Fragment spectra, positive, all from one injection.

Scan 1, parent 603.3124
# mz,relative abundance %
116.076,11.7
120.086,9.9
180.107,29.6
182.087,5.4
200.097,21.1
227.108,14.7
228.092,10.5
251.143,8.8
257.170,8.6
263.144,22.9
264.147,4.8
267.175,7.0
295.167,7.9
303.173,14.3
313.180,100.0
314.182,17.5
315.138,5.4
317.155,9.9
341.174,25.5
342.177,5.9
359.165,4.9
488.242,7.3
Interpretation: Formula candidates: C33H48O8P+ (score 0.16, explains 96%). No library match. It comes off at 4.6 min.

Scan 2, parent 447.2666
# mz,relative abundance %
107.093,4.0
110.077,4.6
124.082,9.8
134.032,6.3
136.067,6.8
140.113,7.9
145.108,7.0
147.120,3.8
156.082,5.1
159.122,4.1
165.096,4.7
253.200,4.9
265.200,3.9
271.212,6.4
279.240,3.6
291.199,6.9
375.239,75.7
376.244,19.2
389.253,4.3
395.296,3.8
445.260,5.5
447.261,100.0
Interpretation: Fragments with one fitting formula: 156.082 C11H10N+, 145.108 C5H13N4O+. No confident formula. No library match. It comes off at 4.6 min.

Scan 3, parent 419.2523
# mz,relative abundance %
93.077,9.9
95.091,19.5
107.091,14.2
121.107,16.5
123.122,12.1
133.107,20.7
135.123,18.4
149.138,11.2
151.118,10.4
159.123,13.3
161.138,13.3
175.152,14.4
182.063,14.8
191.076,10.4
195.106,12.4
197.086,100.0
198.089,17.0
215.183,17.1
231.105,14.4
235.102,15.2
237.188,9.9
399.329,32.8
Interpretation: No confident formula. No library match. It comes off at 7.1 min.

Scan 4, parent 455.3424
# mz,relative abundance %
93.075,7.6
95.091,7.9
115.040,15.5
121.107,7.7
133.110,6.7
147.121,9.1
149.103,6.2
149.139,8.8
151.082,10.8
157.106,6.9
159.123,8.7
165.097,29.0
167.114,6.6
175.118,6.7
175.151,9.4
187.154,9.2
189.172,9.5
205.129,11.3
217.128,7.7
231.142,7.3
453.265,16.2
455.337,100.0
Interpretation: Fragments with one fitting formula: 149.139 C5H17N4O+, 115.040 C5H7O3+. No confident formula. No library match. It comes off at 7.4 min.

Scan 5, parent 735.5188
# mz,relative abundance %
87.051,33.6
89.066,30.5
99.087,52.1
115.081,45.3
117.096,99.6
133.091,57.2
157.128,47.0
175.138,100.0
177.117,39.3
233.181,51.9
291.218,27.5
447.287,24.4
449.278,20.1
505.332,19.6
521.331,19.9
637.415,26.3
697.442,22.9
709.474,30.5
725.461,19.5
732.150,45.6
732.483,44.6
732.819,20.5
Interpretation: No confident formula. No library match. It comes off at 9.6 min.

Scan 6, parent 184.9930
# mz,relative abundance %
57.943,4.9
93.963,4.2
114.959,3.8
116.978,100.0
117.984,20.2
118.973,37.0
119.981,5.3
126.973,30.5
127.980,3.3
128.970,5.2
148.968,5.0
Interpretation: Reads as inorganic or metal-containing ion. Estimated probability 0.80. It comes off at 12.3 min.

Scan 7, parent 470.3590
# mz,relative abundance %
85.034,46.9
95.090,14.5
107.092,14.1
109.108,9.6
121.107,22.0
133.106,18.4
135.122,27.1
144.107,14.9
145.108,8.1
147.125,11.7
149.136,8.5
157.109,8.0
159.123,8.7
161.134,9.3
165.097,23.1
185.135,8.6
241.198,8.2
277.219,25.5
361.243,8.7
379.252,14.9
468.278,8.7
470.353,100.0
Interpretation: Fragments with one fitting formula: 161.134 C12H17+, 147.125 C5H15N4O+, 145.108 C5H13N4O+. No confident formula. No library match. It comes off at 6.3 min.

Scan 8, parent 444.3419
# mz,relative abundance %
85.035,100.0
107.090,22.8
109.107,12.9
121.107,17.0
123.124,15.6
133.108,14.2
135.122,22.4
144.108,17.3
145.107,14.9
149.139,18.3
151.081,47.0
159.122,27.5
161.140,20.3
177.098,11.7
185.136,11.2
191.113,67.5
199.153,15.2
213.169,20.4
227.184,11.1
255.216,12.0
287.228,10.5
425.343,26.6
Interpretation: Fragments with one fitting formula: 161.140 C6H17N4O+. No confident formula. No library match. It comes off at 6.1 min.

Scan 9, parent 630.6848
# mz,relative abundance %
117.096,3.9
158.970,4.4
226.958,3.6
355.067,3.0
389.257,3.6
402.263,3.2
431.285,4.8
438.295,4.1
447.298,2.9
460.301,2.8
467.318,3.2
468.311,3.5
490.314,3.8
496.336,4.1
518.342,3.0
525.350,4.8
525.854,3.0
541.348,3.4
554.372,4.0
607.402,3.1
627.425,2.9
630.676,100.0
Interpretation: Reads as inorganic or metal-containing ion. A better scan would help confirm this. Estimated probability 0.74. It comes off at 11.6 min.

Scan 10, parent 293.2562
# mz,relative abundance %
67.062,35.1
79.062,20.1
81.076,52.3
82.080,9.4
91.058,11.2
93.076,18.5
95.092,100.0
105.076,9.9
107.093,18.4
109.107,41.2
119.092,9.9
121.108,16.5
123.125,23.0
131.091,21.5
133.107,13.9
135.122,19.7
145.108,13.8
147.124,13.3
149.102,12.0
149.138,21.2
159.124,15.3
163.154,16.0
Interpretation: Fragments with one fitting formula: 147.124 C5H15N4O+. No confident formula. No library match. It comes off at 7.6 min.

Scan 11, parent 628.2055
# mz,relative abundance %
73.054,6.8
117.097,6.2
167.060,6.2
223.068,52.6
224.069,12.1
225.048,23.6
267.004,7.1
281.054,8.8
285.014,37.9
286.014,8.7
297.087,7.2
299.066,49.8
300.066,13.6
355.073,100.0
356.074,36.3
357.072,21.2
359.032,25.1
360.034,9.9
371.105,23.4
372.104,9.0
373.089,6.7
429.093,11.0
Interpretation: Reads as siloxane background ion. A better scan would help confirm this. Estimated probability 0.93. It comes off at 9.1 min.

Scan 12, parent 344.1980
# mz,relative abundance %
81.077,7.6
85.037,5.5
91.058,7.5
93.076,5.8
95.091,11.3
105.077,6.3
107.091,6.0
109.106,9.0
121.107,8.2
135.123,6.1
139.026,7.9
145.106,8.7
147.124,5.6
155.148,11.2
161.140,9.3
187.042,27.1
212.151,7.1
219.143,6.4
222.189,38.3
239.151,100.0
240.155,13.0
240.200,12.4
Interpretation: Fragments with one fitting formula: 161.140 C6H17N4O+, 147.124 C5H15N4O+. No confident formula. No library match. It comes off at 5.3 min.

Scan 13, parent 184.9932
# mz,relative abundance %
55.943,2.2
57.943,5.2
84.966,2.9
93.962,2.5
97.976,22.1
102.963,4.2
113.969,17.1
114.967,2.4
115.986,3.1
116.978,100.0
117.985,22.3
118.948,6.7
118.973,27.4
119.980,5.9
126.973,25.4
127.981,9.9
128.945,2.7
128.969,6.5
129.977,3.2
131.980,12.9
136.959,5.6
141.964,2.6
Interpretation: Reads as inorganic or metal-containing ion. Estimated probability 0.80. It comes off at 12.4 min.

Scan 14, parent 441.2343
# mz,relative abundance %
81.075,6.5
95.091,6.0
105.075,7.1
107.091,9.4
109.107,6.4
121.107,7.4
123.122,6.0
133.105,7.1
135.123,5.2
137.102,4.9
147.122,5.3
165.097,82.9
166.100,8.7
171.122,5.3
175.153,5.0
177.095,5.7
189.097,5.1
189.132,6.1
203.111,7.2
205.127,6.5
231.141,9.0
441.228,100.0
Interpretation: Formula candidates: C23H37O6S+ (score 0.10, explains 65%). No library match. It comes off at 7.1 min.

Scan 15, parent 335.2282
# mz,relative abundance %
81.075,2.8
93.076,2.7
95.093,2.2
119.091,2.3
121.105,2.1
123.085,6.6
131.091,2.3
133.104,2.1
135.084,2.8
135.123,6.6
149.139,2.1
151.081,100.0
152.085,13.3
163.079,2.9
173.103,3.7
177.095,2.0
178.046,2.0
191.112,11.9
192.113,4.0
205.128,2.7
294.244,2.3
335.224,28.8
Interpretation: Formula candidates: C17H35O4S+ (score 0.11, explains 54%). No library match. It comes off at 6.1 min.

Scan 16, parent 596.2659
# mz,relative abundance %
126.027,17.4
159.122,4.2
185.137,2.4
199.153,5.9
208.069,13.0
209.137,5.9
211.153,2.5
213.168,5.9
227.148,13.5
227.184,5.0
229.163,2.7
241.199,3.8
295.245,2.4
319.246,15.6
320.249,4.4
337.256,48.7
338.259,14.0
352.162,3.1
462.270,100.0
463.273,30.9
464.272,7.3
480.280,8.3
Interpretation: Tentatively 3-Sulfocholyltaurine, CC(CCC(=O)NCCS(=O)(=O)O)C1CCC2C3C(O)CC4CC(OS(=O)(=O)O)CCC4(C)C3CC(O)C12C or a related isomer (C26H45NO10S2, [M+H]+). Estimated probability 0.53. It comes off at 4.1 min.
Possible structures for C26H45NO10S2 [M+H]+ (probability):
  3-Sulfocholyltaurine, CC(CCC(=O)NCCS(=O)(=O)O)C1CCC2C3C(O)CC4CC(OS(=O)(=O)O)CCC4(C)C3CC(O)C12C, p=40%
  CC(CCC(=O)NCCS(=O)(=O)O)C1CCC2C3C(OS(=O)(=O)O)CC4CC(O)CCC4(C)C3CC(O)C12C, p=13%
  CC(CCC(=O)NCCS(=O)(=O)O)C1CCC2C3C(OS(=O)(=O)O)C(O)C4CC(O)CCC4(C)C3CCC12C, p=6%
  none of these, p=41%
Assigned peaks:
  227.184 C14H27S+
  227.148 C13H23OS+
  213.168 C13H25S+
  209.137 C13H21S+
  199.153 C12H23S+
  159.122 C9H19S+

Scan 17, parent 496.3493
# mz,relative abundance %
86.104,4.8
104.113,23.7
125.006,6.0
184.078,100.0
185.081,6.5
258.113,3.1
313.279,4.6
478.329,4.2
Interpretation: Formula candidates: C28H50NO4S+ (score 0.19, explains 63%). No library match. It comes off at 6.7 min.

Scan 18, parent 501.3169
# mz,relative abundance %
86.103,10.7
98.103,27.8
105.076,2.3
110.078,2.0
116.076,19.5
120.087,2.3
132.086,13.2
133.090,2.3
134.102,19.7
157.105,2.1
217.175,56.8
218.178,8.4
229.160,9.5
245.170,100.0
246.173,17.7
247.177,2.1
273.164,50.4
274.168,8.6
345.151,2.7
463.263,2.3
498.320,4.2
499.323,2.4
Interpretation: Formula candidates: C29H45N2O3S+ (score 0.11, explains 71%). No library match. It comes off at 4.6 min.

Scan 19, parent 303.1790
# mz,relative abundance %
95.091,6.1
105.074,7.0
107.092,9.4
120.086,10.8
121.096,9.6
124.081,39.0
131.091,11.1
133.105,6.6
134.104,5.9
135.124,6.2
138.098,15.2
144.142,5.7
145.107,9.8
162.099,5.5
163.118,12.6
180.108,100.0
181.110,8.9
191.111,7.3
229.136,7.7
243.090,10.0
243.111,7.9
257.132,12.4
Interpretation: Tentative composition C11H23N6O4+. The call may need more than this one scan. It comes off at 3.9 min.

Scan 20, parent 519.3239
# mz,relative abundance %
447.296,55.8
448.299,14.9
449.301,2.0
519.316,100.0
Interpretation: Formula candidates: C32H43N2O4+ (score 0.16, explains 100%). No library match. It comes off at 5.2 min.

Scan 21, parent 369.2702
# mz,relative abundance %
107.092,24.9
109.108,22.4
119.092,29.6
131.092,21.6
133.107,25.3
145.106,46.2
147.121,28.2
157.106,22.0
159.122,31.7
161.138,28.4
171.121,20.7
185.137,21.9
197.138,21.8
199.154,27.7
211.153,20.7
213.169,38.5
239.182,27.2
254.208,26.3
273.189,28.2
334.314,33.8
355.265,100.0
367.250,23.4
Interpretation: Formula candidates: C19H37N4OS+ (score 0.12, explains 77%). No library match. It comes off at 5.6 min.

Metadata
Organism: Mus musculus
MS platform: impact
Preparation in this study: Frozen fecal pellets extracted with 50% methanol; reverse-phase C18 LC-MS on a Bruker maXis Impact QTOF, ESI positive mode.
Infection phase: pre
Treatment: Trypanosoma cruzi infection (CL+Luc)
Extract: 50% methanol
Latitude and longitude as deposited: 32.84 N, 117.26 W
Health: Chagas disease (infected)
Material: feces
Time: day 0 post-infection
Method: LC-MS C18 positive ESI, maXis Impact
MassIVE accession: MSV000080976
